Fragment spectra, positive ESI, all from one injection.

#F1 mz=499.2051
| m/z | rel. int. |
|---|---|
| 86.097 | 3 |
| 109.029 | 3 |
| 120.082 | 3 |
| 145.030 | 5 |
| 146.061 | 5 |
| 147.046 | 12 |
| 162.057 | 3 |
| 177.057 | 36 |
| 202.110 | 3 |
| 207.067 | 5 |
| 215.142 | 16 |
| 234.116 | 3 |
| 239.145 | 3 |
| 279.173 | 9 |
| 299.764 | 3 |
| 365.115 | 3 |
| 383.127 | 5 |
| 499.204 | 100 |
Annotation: Low-mass fragments fit 120.082 C8H10N+, 109.029 C6H5O2+, 86.097 C5H12N+. tR 198 s.

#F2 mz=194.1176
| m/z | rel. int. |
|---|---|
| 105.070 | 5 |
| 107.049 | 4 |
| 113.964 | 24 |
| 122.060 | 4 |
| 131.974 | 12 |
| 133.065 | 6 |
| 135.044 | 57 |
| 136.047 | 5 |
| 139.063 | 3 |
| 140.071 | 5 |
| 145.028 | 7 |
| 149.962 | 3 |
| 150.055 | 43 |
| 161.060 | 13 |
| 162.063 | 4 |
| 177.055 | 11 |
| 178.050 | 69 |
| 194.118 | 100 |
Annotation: Ion formula C11H16NO2+; adduct and structure open. tR 199 s.

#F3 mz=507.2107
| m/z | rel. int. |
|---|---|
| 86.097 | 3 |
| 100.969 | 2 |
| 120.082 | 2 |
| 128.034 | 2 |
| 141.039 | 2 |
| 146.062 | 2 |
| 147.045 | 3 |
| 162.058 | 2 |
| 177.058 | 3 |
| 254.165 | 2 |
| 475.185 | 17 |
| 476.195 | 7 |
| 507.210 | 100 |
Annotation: Precursor loses CH4O to 475.185. Low-mass fragments fit 128.034 C5H6NO3+, 120.082 C8H10N+, 86.097 C5H12N+. tR 199 s.

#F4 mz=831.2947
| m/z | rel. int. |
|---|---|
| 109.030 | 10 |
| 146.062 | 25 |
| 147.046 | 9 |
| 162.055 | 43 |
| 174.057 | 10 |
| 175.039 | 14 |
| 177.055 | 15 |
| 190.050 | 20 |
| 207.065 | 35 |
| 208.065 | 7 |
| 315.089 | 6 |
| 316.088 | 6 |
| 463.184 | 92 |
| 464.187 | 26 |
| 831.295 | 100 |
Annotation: Tentative composition C41H48N2NaO15+. This ion alone may not settle the call. tR 201 s.
Peak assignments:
- 162.055 C9H8NO2+
- 175.039 C10H7O3+
- 177.055 C10H9O3+
- 190.050 C10H8NO3+
- 207.065 C11H11O4+
- 315.089 C21H12N2Na+
- 316.088 C9H18NO11+
- 831.295 C41H48N2NaO15+ (precursor)

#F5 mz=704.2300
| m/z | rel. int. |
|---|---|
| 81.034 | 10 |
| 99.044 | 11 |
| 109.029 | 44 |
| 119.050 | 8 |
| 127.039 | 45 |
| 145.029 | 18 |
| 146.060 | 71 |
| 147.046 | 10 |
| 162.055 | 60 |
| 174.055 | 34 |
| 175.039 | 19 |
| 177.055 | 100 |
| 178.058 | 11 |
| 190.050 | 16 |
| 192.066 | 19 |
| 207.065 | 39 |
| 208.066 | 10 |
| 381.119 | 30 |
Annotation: Low-mass fragments fit 81.034 C5H5O+. tR 202 s.

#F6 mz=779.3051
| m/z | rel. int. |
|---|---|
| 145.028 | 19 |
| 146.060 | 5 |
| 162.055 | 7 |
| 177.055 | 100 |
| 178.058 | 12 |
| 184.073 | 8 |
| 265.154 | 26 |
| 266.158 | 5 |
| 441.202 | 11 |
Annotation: Likely formula C40H46N2O14 ([M+H]+, ion C40H47N2O14+). Class: Cinnamic acids and derivatives. tR 203 s.
Peak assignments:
- 145.028 C9H5O2+
- 146.060 C9H8NO+
- 162.055 C9H8NO2+
- 177.055 C10H9O3+
- 265.154 C14H21N2O3+
- 441.202 C24H29N2O6+

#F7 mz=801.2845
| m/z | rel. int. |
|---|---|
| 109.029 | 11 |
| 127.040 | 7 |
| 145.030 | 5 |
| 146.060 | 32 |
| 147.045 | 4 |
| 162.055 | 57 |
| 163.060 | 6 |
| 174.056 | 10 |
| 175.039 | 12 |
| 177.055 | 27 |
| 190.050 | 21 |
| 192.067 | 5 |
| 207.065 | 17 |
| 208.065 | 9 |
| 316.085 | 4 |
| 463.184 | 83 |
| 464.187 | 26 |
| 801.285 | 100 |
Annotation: Likely formula C40H46N2O14 ([M+Na]+, ion C40H46N2NaO14+). Class: Cinnamic acids and derivatives. This ion alone may not settle the call. tR 203 s.
Peak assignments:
- 109.029 C6H5O2+
- 146.060 C9H8NO+
- 162.055 C9H8NO2+
- 174.056 C10H8NO2+
- 175.039 C10H7O3+
- 177.055 C10H9O3+
- 190.050 C10H8NO3+
- 192.067 C10H10NO3+
- 207.065 C11H11O4+
- 208.065 C13H8N2O+•
- 801.285 C40H46N2NaO14+ (precursor)

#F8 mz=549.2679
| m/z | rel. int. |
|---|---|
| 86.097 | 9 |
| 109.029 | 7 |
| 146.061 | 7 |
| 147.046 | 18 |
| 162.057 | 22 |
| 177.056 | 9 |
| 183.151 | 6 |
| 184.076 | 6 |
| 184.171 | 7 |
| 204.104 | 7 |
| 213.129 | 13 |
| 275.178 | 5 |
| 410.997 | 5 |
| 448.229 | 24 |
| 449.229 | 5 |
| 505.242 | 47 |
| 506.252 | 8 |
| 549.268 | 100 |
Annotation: Likely formula C28H38N4O6 ([M+Na]+, ion C28H38N4NaO6+). Class: Polypeptides. This ion alone may not settle the call. tR 204 s.
Peak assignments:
- 86.097 C5H12N+
- 109.029 C6H5O2+
- 177.056 C10H9O3+
- 184.076 C12H10NO+
- 184.171 C11H22NO+
- 549.268 C28H38N4NaO6+ (precursor)

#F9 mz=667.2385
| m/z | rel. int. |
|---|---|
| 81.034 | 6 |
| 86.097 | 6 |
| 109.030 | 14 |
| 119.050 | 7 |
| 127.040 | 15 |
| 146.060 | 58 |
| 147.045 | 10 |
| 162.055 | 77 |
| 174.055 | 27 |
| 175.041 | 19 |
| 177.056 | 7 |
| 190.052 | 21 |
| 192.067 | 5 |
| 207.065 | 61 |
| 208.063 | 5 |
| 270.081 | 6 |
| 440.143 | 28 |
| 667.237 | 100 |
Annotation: Tentative composition C33H40NaO13+. A better scan would help confirm this. tR 204 s.

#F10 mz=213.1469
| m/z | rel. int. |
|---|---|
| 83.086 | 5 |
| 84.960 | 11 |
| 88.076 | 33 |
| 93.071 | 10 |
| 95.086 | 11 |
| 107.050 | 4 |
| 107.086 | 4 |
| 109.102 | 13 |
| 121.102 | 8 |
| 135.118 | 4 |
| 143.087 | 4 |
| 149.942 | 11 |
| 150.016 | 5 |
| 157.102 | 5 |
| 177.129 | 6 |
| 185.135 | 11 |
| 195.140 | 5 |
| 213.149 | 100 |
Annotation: Tentative composition C12H21O3+. A better scan would help confirm this. tR 206 s.

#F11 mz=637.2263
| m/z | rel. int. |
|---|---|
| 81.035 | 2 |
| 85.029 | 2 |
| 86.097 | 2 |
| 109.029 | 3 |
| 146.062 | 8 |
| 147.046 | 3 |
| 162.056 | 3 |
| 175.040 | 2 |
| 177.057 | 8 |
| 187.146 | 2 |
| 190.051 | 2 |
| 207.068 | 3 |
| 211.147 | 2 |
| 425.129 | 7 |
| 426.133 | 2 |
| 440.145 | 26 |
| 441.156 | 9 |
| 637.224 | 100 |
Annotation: Likely formula C32H38O12 ([M+Na]+, ion C32H38NaO12+). tR 206 s.
Peak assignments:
- 81.035 C5H5O+
- 85.029 C4H5O2+
- 109.029 C6H5O2+
- 441.156 C24H25O8+
- 637.224 C32H38NaO12+ (precursor)
Possible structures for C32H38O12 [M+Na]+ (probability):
- buddlenol C, COc1cc(C(O)C(CO)Oc2c(OC)cc(C3OCC4C(c5cc(OC)c(O)c(OC)c5)OCC34)cc2OC)ccc1O (44%)
- COc1cc(C(O)C(OC)Oc2c(OC)cc(C3OCC4C(c5cc(OC)c(O)c(OC)c5)OCC34)cc2OC)ccc1O (4%)
- COc1cc(C(O)C(CO)Oc2c(OC)cc(C3OC(c4cc(OC)c(O)c(OC)c4)C4COCC34)cc2OC)ccc1O (4%)
- COc1cc(C2OCC3C(c4cc(OC)c(OC(CO)C(O)c5cccc(O)c5OC)c(OC)c4)OCC23)cc(OC)c1O (4%)
- COc1ccc(C(O)C(CO)Oc2c(OC)cc(C3OCC4C(c5cc(OC)c(O)c(OC)c5)OCC34)cc2OC)cc1O (3%)
- other (41%)

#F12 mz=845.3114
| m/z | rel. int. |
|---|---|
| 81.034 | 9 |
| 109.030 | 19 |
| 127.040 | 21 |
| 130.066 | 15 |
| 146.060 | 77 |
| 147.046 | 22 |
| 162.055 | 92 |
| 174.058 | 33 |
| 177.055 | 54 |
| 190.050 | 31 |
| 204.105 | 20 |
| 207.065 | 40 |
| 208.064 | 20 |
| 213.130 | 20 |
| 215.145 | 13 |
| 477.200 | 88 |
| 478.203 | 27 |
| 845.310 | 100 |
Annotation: Low-mass fragments fit 81.034 C5H5O+. tR 207 s.

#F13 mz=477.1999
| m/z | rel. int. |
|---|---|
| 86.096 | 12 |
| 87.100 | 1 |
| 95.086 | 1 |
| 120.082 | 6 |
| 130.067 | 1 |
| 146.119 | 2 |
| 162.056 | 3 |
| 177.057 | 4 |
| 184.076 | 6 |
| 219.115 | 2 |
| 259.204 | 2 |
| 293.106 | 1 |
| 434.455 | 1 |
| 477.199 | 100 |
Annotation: Low-mass fragments fit 95.086 C7H11+, 86.096 C5H12N+. tR 209 s.

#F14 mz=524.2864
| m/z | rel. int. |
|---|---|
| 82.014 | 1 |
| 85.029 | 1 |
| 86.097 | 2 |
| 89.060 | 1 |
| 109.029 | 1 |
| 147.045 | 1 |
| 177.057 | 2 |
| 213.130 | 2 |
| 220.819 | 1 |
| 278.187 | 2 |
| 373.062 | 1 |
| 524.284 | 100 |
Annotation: Likely formula C26H39N5O5 ([M+Na]+, ion C26H39N5NaO5+). This ion alone may not settle the call. tR 209 s.
Peak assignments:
- 85.029 C4H5O2+
- 86.097 C5H12N+
- 109.029 C6H5O2+
- 147.045 C9H7O2+
- 177.057 C13H7N+•
- 524.284 C26H39N5NaO5+ (precursor)

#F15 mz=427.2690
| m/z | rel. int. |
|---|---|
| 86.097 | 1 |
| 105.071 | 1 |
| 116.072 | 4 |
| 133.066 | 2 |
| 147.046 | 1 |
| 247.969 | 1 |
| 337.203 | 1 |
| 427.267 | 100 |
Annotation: Low-mass fragments fit 116.072 C5H10NO2+, 105.071 C8H9+, 86.097 C5H12N+. tR 209 s.

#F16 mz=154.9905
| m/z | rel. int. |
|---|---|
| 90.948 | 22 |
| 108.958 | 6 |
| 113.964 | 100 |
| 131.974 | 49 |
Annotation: Reads as inorganic or metal-containing ion. tR 210 s.

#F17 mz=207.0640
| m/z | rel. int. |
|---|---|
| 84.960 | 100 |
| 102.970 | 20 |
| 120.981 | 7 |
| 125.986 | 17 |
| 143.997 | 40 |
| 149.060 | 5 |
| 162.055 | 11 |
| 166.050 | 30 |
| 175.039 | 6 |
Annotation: Reads as calcium adduct ion (CaC5H15N2O4+). tR 210 s.

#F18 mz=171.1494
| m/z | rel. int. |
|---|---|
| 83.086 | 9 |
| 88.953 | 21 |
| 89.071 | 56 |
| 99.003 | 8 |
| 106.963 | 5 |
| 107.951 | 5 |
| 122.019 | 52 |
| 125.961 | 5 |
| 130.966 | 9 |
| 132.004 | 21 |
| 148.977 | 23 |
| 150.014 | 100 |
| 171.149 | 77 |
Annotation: Tentative composition C9H19N2O+. This spectrum alone may not be enough to confirm it. Much of the strong signal is not assigned to this ion. tR 213 s.

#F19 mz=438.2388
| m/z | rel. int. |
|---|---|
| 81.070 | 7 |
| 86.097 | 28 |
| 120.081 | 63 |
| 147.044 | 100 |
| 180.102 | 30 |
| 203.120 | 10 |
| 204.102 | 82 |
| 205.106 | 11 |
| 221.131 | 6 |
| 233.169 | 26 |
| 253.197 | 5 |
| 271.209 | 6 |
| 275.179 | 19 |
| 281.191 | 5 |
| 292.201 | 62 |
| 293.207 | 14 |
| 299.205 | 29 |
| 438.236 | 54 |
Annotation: [M+H]+ of C25H31N3O4; probably Dicoumaroyl Spermidine, O=C(C=Cc1ccc(O)cc1)NCCCCNCCCNC(=O)C=Cc1ccc(O)cc1 or a near isomer. tR 213 s.
Peak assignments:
- 81.070 C6H9+
- 86.097 C5H12N+
- 120.081 C8H10N+
- 147.044 C9H7O2+
- 180.102 C10H14NO2+
- 204.102 C12H14NO2+
- 221.131 C17H17+
- 253.197 C19H25+
- 275.179 C21H23+
- 281.191 C20H25O+
- 292.201 C16H26N3O2+
- 438.236 C25H32N3O4+ (precursor)
Possible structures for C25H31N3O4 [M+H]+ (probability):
- Dicoumaroyl Spermidine, O=C(C=Cc1ccc(O)cc1)NCCCCNCCCNC(=O)C=Cc1ccc(O)cc1 (28%)
- O=C1CC(c2ccc(O)cc2)NCCCN(C(=O)C=Cc2ccc(O)cc2)CCCCN1 (14%)
- other (58%)

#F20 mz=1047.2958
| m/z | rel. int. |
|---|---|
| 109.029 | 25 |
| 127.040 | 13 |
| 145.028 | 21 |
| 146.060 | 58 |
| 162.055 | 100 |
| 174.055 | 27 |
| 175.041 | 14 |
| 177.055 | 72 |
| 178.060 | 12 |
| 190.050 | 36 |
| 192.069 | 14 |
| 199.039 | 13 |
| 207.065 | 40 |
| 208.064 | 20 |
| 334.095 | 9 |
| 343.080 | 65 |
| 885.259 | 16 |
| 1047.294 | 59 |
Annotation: Tentative composition C46H56NaO26+. This ion alone may not settle the call. tR 214 s.

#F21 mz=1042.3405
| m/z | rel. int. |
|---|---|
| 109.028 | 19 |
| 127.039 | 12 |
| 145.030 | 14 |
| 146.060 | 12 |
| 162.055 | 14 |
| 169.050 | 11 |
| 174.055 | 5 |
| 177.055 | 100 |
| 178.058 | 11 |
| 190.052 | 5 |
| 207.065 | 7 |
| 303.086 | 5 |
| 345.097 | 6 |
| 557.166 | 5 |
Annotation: Tentative composition C46H60NO26+. tR 214 s.
Peak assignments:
- 109.028 C6H5O2+
- 127.039 C6H7O3+
- 162.055 C9H8NO2+
- 169.050 C8H9O4+
- 174.055 C10H8NO2+
- 177.055 C10H9O3+
- 207.065 C11H11O4+
- 303.086 C16H15O6+
- 345.097 C18H17O7+

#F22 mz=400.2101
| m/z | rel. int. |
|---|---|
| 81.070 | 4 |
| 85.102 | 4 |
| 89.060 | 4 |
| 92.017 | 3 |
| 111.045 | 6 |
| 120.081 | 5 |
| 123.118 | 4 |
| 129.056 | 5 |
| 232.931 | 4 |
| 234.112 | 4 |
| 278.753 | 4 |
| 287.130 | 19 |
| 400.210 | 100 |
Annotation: Likely formula C21H31NO5 ([M+Na]+, ion C21H31NNaO5+). This ion alone may not settle the call. tR 216 s.
Peak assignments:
- 81.070 C6H9+
- 85.102 C6H13+
- 111.045 C6H7O2+
- 120.081 C8H10N+
- 129.056 C6H9O3+
- 234.112 C13H16NO3+
- 400.210 C21H31NNaO5+ (precursor)

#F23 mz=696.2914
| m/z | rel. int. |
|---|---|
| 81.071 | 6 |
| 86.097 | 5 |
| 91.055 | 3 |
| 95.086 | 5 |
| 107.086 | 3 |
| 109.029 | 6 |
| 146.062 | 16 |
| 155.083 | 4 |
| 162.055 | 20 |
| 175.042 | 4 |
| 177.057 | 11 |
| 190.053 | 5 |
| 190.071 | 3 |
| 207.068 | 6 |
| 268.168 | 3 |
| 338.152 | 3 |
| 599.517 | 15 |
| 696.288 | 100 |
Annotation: [M+Na]+ of C37H43N3O9; best candidate, uncertain: N(1),N(5),N(10)-triferuloyl spermidine, COc1cc(C=CC(=O)NCCCCN(CCCNC(=O)C=Cc2ccc(O)c(OC)c2)C(=O)C=Cc2ccc(O)c(OC)c2)ccc1O. A better scan would help confirm this. tR 217 s.
Peak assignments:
- 81.071 C6H9+
- 86.097 C5H12N+
- 91.055 C7H7+
- 95.086 C7H11+
- 107.086 C8H11+
- 109.029 C6H5O2+
- 162.055 C9H8NO2+
- 177.057 C13H7N+•
- 190.071 C7H12NO5+
- 207.068 C14H9NO+•
- 696.288 C37H43N3NaO9+ (precursor)
Possible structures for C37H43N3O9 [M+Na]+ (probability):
- N(1),N(5),N(10)-triferuloyl spermidine, COc1cc(C=CC(=O)NCCCCN(CCCNC(=O)C=Cc2ccc(O)c(OC)c2)C(=O)C=Cc2ccc(O)c(OC)c2)ccc1O (50%)
- other (50%)

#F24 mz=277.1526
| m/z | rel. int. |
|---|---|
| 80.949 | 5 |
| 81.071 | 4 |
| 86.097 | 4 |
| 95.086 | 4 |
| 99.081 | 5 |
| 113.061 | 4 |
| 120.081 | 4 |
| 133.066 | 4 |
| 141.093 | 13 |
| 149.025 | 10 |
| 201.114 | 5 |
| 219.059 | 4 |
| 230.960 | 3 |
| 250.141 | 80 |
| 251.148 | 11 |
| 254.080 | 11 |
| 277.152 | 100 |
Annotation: Precursor loses HCN to 250.141. Low-mass fragments fit 99.081 C6H11O+, 86.097 C5H12N+, 81.071 C6H9+. tR 218 s.

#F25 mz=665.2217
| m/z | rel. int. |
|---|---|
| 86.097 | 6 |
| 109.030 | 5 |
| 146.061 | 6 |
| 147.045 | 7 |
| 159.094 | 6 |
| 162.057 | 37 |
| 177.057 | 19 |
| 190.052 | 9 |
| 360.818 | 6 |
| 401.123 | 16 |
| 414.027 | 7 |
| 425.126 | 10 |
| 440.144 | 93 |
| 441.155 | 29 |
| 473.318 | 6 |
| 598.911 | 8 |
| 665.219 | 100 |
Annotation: Likely formula C33H38O13 ([M+Na]+, ion C33H38NaO13+). Class: Furanoid lignans. A better scan would help confirm this. tR 218 s.
Peak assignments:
- 147.045 C9H7O2+
- 665.219 C33H38NaO13+ (precursor)
Possible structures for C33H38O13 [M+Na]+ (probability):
- HDPP-syringaresinol, COc1cc(C(=O)C(CO)Oc2c(OC)cc(C3OCC4C(c5cc(OC)c(O)c(OC)c5)OCC34)cc2OC)cc(OC)c1O (in silico) (20%)
- other (80%)

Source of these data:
Source: Zea mays
MS platform: Q-Exactive
Study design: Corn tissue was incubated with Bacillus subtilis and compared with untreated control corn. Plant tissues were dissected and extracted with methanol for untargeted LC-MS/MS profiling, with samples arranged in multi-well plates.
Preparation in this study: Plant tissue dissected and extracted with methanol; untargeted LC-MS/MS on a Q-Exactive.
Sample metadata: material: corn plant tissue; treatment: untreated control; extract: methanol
Title: Corn-Bacillus Interaction V
